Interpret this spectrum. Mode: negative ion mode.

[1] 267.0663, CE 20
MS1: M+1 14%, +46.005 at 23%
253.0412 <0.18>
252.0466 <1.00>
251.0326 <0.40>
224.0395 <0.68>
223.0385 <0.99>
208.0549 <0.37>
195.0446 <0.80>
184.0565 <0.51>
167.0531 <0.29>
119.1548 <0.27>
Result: The ion is C16H11O4-. Much of the strong signal is not assigned to this ion. It comes off at 21 s.

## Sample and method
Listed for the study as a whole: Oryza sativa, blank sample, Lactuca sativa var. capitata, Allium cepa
Acquired on: Waters Xevo G2 Q-Tof
This injection: tissue: leaf, stem; organism: Arachis hypogaea; growth med: soil (promix and vermiculite)
Study: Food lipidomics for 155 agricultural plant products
